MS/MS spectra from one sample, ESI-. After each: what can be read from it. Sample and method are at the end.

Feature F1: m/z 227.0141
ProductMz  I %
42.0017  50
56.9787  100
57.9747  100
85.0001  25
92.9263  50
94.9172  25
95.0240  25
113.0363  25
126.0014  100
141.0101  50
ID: Tentative composition C8H7N2O4S-. This scan alone may not settle the call. Observed at 3.3 min.

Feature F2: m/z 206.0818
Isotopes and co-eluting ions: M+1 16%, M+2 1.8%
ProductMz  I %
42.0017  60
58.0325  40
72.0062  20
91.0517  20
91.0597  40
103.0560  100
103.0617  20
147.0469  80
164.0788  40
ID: The ion is C11H12NO3-. Some main peaks are unassigned, so the spectrum may be mixed. Observed at 3.3 min.

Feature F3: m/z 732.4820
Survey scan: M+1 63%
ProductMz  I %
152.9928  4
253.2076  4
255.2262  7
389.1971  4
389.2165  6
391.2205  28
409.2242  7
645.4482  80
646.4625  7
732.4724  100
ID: Ranked ion formulas (unconfirmed): C38H71NO10P- 0.62. Top candidate: [M-H]- of C38H72NO10P. If C38H71NO10P-: main product ions: 645.4482 C35H66O8P-, 409.2242 C22H33O7-. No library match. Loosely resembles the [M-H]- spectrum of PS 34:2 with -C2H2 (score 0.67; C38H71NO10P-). Observed at 3.3 min.

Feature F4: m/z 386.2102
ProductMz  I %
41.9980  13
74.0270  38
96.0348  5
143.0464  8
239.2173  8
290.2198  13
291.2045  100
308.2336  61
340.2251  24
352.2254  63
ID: C18H32N3O4S-; most likely C18H33N3O4S as [M-H]-. No structure assigned. Likely class: Carboxylic acids and derivatives. This scan alone may not settle the call. Estimated probability 0.82. Observed at 3.3 min.
Peak formulas, by exact mass: m/z 352.2254 C18H30N3O4- (loss of H2S); m/z 340.2251 C17H30N3O4- (loss of CH2S); m/z 308.2336 C17H30N3O2- (loss of CH2O2S); m/z 143.0464 C5H7N2O3-; m/z 41.9980 CNO-

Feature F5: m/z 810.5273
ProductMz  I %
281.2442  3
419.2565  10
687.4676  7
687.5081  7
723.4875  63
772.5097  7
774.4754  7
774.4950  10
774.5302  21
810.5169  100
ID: Tentative composition C44H77NO10P-. Observed at 3.3 min.

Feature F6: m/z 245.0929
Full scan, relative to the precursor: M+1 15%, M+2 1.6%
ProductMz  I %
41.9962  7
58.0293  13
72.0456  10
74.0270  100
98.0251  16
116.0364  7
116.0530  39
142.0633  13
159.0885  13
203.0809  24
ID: C13H14N2O3, seen as [M-H]-; assigned to N-Acetyltryptophan, CC(=O)NC(Cc1c[nH]c2ccccc12)C(=O)O. Some main peaks are unassigned, so the spectrum may be mixed. Observed at 3.4 min.

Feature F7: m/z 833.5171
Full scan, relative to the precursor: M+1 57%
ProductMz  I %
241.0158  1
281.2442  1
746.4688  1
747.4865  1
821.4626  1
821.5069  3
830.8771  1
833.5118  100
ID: Tentative composition C43H78O13P-. Observed at 3.4 min.

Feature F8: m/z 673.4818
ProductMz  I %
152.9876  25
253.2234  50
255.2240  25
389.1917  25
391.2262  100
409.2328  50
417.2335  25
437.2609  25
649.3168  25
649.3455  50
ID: The ion is C37H70O8P-. Observed at 3.4 min.

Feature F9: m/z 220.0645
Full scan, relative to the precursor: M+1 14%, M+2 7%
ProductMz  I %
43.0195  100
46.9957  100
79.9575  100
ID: Tentatively N-lactoyl-Methionine, CSCCC(NC(=O)C(C)O)C(=O)O (C8H15NO4S, [M-H]-). Likely class: Carboxylic acids and derivatives. This scan alone may not settle the call. Estimated probability 0.61. Observed at 3.4 min.
Candidates for C8H15NO4S [M-H]-, with the chance of each: N-lactoyl-Methionine, CSCCC(NC(=O)C(C)O)C(=O)O 0.61; none of these 0.39
Peak formulas, by exact mass: m/z 46.9957 CH3S-; m/z 43.0195 C2H3O-

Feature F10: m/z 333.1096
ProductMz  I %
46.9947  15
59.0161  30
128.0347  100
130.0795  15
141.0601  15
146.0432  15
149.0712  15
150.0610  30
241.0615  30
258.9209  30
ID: Tentative composition C16H17N2O6-. Estimated probability 0.67. Observed at 3.4 min.
Candidates for C16H18N2O6 [M-H]-, with the chance of each: CC(=O)NC(=Cc1ccccc1)C(=O)NC(CCC(=O)O)C(=O)O 0.44; none of these 0.56
Peak formulas, by exact mass: m/z 241.0615 C13H9N2O3- (loss of C3H8O3); m/z 149.0712 C8H9N2O-; m/z 128.0347 C5H6NO3-

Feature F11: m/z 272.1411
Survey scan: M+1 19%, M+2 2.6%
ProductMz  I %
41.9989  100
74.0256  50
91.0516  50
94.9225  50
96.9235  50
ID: Tentative composition C15H18N3O2-. Estimated probability 0.54. Observed at 3.4 min.
Candidates for C15H19N3O2 [M-H]-, with the chance of each: Mavacamten, CC(Nc1cc(=O)n(C(C)C)c(=O)[nH]1)c1ccccc1 0.30; none of these 0.70
Peak formulas, by exact mass: m/z 91.0516 C2H7N2O2-; m/z 74.0256 C2H4NO2-; m/z 41.9989 CNO-

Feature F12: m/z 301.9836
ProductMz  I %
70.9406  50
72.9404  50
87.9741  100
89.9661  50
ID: Likely inorganic or metal-containing ion. Estimated probability 0.80. Observed at 3.4 min.

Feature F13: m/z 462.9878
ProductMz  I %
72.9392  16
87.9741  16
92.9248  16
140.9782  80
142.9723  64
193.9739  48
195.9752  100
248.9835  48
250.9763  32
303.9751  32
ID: Likely inorganic or metal-containing ion. Estimated probability 0.65. Observed at 3.4 min.

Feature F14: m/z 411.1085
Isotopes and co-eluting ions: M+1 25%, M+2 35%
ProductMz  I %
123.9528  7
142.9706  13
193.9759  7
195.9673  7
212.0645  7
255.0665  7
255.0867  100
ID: Tentative composition C17H20ClN4O6-. Observed at 3.4 min.

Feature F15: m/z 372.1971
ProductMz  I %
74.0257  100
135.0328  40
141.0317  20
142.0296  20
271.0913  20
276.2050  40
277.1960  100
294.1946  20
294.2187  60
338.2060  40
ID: Fragments with one fitting formula: 74.0257 C2H4NO2-. Ranked ion formulas (unconfirmed): C17H30N3O4S- 0.09. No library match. Observed at 3.5 min.

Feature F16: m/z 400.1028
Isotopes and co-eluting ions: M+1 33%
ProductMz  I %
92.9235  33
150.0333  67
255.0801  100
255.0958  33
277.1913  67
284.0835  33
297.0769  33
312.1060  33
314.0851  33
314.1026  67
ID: Tentative composition C20H18NO8-. This scan alone may not settle the call. Estimated probability 0.81. Observed at 3.5 min.
Candidates for C20H19NO8 [M-H]-, with the chance of each: CC(=O)c1c(O)c(C)c(O)c2c1OC1=CC(=O)C(=C(C)NCC(=O)O)C(=O)C12C 0.14; none of these 0.86
Peak formulas, by exact mass: m/z 314.1026 C17H16NO5- (loss of C3H2O3); m/z 297.0769 C17H13O5-; m/z 255.0801 C19H11O-

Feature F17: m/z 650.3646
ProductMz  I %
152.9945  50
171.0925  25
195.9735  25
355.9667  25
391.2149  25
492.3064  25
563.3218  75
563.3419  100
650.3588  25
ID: Tentative composition C31H57NO11P-. This scan alone may not settle the call. Observed at 3.5 min.

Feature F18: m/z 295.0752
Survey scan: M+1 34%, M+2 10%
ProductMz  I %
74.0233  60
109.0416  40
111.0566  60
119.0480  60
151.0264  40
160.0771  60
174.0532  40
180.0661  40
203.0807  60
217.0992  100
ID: Fragments with one fitting formula: 111.0566 C5H7N2O-. Formula: undetermined. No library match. Observed at 3.5 min.

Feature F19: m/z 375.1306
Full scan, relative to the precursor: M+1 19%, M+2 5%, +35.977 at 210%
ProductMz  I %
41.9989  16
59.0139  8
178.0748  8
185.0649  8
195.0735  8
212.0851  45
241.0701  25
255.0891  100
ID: Likely Riboflavin, Cc1cc2nc3c(=O)[nH]c(=O)nc-3n(CC(O)C(O)C(O)CO)c2cc1C (C17H20N4O6, [M-H]-). Likely class: Pteridines and derivatives. Estimated probability 0.81. Observed at 3.5 min.
Candidates for C17H20N4O6 [M-H]-, with the chance of each: Riboflavin, Cc1cc2nc3c(=O)[nH]c(=O)nc-3n(CC(O)C(O)C(O)CO)c2cc1C 0.81; none of these 0.19
Peak formulas, by exact mass: m/z 195.0735 C4H11N4O5-; m/z 59.0139 C2H3O2-; m/z 41.9989 CNO- cyanate

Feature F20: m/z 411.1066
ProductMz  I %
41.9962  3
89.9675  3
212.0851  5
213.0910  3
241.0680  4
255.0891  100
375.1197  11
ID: Likely Riboflavin, Cc1cc2nc3c(=O)[nH]c(=O)nc-3n(CC(O)C(O)C(O)CO)c2cc1C (C17H20N4O6, [M+Cl]-). Likely class: Pteridines and derivatives. Estimated probability 0.72. Observed at 3.5 min.
Candidates for C17H20N4O6 [M+Cl]-, with the chance of each: Riboflavin, Cc1cc2nc3c(=O)[nH]c(=O)nc-3n(CC(O)C(O)C(O)CO)c2cc1C 0.72; Cc1cc2nc(-c3nnco3)c(=O)n(CC(O)C(O)C(O)CO)c2cc1C 0.07; Cc1cc(CC(O)C(O)C(O)CO)c2nc3[nH]c(=O)[nH]c(=O)c3nc2c1C 0.05; Cc1cc2nc3[nH]c(=O)n(CC(O)C(O)C(O)CO)c(=O)c3nc2cc1C 0.05; Cc1cccc2c1nc1c(=O)n(C)c(=O)nc-1n2CC(O)C(O)C(O)CO 0.04; none of these 0.07
Peak formulas, by exact mass: m/z 212.0851 C11H15ClNO-

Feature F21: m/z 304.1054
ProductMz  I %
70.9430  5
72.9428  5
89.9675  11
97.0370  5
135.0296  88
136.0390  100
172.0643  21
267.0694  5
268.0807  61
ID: Ranked ion formulas (unconfirmed): C12H18NO8- 0.13. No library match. The spectrum may be mixed. Observed at 3.5 min.

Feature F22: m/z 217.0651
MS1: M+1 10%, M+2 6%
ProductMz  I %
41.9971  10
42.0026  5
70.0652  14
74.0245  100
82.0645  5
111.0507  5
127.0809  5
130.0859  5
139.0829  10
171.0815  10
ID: Fragments with one fitting formula: 74.0245 C2H4NO2-, 70.0652 C4H8N-. Ranked ion formulas (unconfirmed): C8H13N2O3S- 0.17. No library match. Observed at 3.5 min.

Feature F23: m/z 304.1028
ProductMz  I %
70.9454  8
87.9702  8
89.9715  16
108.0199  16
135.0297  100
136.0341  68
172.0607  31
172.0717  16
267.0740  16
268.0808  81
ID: Mass differences fit 2 H2O to 268.0808, C5H8O4 to 172.0607. Fragments with one fitting formula: 172.0717 C6H10N3O3-. Formula: undetermined. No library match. The spectrum may be mixed. Observed at 3.5 min.

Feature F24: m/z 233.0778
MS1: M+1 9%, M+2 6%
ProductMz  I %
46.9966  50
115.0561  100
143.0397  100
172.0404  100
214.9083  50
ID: C9H15N2O3S-; most likely C9H16N2O3S as [M-H]-. No structure assigned. The selected precursor is its M+2 isotope peak. Estimated probability 0.72. Observed at 3.6 min.

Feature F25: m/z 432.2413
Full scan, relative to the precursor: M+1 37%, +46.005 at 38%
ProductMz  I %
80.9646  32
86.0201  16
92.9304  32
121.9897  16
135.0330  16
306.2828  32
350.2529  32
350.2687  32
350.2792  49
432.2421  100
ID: Tentative composition C21H38NO6S-. This scan alone may not settle the call. Observed at 3.6 min.

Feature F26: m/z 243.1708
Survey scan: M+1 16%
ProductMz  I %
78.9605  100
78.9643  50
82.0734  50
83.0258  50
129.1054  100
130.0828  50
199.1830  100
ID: Tentative composition C12H23N2O3-. This scan alone may not settle the call. Some main peaks are unassigned, so the spectrum may be mixed. Observed at 3.6 min.

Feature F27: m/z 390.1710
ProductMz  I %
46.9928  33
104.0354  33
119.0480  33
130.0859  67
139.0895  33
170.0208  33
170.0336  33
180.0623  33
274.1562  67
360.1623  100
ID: Tentative composition C16H28N3O6S-. Another ion of the same compound would help confirm this. Estimated probability 0.71. Observed at 3.6 min.
Peak formulas, by exact mass: m/z 360.1623 C15H26N3O5S- (loss of CH2O); m/z 274.1562 C15H20N3O2-; m/z 180.0623 C4H10N3O5-; m/z 170.0208 C5H4N3O4-; m/z 104.0354 C3H6NO3-

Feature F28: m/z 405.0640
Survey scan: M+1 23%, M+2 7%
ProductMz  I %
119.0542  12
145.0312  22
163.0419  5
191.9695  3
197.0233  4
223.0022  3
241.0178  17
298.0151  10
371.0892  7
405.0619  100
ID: Ranked ion formulas (unconfirmed): C13H18N4O7PS- 0.08. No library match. Observed at 3.6 min.

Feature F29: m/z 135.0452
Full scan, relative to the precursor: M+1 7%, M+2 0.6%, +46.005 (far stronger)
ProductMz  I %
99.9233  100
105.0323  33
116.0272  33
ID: Tentative composition C8H7O2-. May be an in-source fragment. Observed at 3.7 min.

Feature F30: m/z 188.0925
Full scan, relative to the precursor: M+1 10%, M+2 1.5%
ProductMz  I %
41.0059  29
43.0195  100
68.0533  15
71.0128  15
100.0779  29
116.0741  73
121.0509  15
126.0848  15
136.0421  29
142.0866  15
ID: Tentative composition C8H14NO4-. Estimated probability 0.82. Observed at 3.7 min.
Peak formulas, by exact mass: m/z 142.0866 C7H12NO2- (loss of CH2O2); m/z 121.0509 C4H9O4- (loss of C4H5N); m/z 100.0779 C5H10NO- (loss of C3H4O3); m/z 71.0128 C3H3O2-; m/z 43.0195 C2H3O-

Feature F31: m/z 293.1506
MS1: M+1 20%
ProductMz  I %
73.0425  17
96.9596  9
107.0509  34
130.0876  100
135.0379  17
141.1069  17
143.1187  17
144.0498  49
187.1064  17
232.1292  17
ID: Tentative composition C15H21N2O4-. This scan alone may not settle the call. Estimated probability 0.77. Observed at 3.7 min.
Candidates for C15H22N2O4 [M-H]-, with the chance of each: H-Leu-Tyr-OH, CC(C)CC(N)C(=O)NC(Cc1ccc(O)cc1)C(=O)O 0.18; H-Tyr-Leu-OH, CC(C)CC(NC(=O)C(N)Cc1ccc(O)cc1)C(=O)O 0.13; H-Tyr-Ile-OH, CCC(C)C(NC(=O)C(N)Cc1ccc(O)cc1)C(=O)O 0.07; CCCCC(NC(=O)C(N)Cc1ccc(O)cc1)C(=O)O 0.05; Ile-Tyr, CCC(C)C(N)C(=O)NC(Cc1ccc(O)cc1)C(=O)O 0.03; none of these 0.54
Peak formulas, by exact mass: m/z 143.1187 C7H15N2O-; m/z 130.0876 C6H12NO2-; m/z 107.0509 C7H7O-

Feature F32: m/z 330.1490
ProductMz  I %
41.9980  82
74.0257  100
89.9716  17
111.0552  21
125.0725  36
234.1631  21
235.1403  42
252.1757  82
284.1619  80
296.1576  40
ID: C14H24N3O4S-; most likely C14H25N3O4S as [M-H]-. No structure assigned. Estimated probability 0.75. Observed at 3.7 min.
Peak formulas, by exact mass: m/z 284.1619 C13H22N3O4- (loss of CH2S); m/z 125.0725 C6H9N2O-; m/z 111.0552 C5H7N2O-; m/z 74.0257 C2H4NO2-; m/z 41.9980 CNO-

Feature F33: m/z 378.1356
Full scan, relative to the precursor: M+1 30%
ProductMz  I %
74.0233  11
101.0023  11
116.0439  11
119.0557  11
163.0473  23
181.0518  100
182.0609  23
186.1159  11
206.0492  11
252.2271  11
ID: Tentative composition C22H20NO5-. This scan alone may not settle the call. Estimated probability 0.72. Observed at 3.7 min.
Peak formulas, by exact mass: m/z 182.0609 C12H8NO-; m/z 181.0518 C9H9O4-

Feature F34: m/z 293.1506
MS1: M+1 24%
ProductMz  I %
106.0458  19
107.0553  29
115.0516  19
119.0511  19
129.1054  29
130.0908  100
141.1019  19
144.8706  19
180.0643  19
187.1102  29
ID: C15H21N2O4-; most likely C15H22N2O4 as [M-H]-. No structure assigned. Some main peaks are unassigned, so the spectrum may be mixed. Observed at 3.7 min.

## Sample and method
Source: Homo sapiens
MS platform: ABI Sciex 6600 TripleTOF
Study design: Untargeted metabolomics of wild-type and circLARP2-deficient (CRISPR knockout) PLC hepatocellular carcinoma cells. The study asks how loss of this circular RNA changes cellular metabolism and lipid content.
Genotype: wild type
Strain: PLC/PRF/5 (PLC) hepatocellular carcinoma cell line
Material: Cultured cells
Run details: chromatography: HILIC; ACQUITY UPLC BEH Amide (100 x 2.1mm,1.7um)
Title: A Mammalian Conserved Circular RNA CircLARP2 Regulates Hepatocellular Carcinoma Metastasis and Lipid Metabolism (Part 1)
